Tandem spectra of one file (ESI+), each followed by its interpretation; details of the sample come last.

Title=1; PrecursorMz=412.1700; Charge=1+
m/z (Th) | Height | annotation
60.081 | 6 | C3H10N+
86.096 | 21 | C5H12N+
104.107 | 61 | C5H14NO+
184.073 | 100 | C5H15NO4P+
328.200 | 4 | 
361.920 | 5 | 
375.453 | 4 | 
412.174 | 7 | precursor
Interpretation: A weak lead: LPC 8:2;O2, C16H30NO9P, [M+H]+. Elutes at 0.5 min.

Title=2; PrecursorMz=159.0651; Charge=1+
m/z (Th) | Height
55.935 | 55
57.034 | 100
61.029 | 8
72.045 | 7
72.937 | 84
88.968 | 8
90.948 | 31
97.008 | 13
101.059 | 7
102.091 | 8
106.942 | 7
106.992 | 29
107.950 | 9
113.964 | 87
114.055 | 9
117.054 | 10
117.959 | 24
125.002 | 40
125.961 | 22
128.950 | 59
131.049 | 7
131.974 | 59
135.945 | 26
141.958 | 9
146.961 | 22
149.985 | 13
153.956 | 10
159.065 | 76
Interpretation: Ion formula probably C7H11O4+. This scan alone may not settle the call. Some main peaks are unassigned, so the spectrum may be mixed. Elutes at 0.6 min.

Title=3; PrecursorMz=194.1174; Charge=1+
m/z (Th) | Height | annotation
58.066 | 16 | C3H8N+ loss of C8H8O2
107.049 | 2 | C7H7O+ loss of C4H9NO
135.044 | 59 | C8H7O2+ loss of C3H9N
136.047 | 2 | 
170.914 | 6 | 
188.924 | 14 | 
194.117 | 100 | precursor
Interpretation: Tentatively (4-carboxyphenyl)methyl-trimethylazanium, C[N+](C)(C)Cc1ccc(C(=O)O)cc1 or a related isomer (C11H16NO2, [M]+). Likely class: Benzene and substituted derivatives. Elutes at 0.6 min.
Possible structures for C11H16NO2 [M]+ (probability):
  (4-carboxyphenyl)methyl-trimethylazanium, C[N+](C)(C)Cc1ccc(C(=O)O)cc1 39%
  (3-carboxyphenyl)methyl-trimethylazanium, C[N+](C)(C)Cc1cccc(C(=O)O)c1 3%
  other 58%

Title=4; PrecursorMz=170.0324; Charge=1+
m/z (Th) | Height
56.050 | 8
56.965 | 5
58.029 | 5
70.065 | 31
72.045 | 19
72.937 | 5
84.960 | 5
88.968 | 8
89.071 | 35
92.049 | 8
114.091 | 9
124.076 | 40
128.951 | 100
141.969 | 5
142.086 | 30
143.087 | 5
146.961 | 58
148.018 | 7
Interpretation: Reads as inorganic or metal-containing ion. This scan alone may not settle the call. Elutes at 0.6 min.

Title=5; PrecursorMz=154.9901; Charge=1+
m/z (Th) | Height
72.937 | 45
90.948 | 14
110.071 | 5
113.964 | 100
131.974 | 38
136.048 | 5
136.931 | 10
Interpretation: Reads as inorganic or metal-containing ion. Elutes at 0.6 min.

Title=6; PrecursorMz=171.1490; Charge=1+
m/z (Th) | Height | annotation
72.045 | 55 | C3H6NO+ loss of C6H13N
83.086 | 19 | C6H11+ loss of C3H8N2O
86.096 | 4 | C5H12N+ loss of C4H7NO
89.071 | 89 | C3H9N2O+ loss of C6H10
89.940 | 15 | 
107.951 | 7 | 
111.044 | 4 | 
125.961 | 4 | 
130.966 | 23 | 
148.019 | 4 | 
148.977 | 74 | 
171.149 | 100 | precursor
Interpretation: [M+H]+ of C9H18N2O; best candidate, uncertain: 3-Cyclohexyl-1,1-dimethylurea, CN(C)C(=O)NC1CCCCC1. Elutes at 0.6 min.
Possible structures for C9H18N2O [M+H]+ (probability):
  3-Cyclohexyl-1,1-dimethylurea, CN(C)C(=O)NC1CCCCC1 59%
  other 41%

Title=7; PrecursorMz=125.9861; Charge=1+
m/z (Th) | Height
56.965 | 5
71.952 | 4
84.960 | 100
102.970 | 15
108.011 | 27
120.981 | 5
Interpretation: Reads as inorganic or metal-containing ion. This scan alone may not settle the call. Elutes at 0.6 min.

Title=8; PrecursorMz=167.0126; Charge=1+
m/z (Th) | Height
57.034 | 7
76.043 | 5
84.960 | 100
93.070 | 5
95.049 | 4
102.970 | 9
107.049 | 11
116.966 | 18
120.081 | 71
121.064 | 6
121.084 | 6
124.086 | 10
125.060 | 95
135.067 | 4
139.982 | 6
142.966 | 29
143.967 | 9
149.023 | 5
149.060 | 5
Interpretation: Probably not a sample metabolite as such: calcium adduct ion, CaC5H7N2O2+. This scan alone may not settle the call. Elutes at 0.6 min.

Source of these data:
Sample origin: Mus musculus
Mass spectrometer: Q Exactive
Study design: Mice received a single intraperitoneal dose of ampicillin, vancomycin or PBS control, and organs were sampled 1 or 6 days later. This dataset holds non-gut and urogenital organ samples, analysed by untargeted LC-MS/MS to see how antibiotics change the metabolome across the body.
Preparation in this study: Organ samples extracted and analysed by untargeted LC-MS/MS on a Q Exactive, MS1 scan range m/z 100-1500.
Run details: material: heart; sex: female
Title: ABX 3D Mouse Plates 22-28
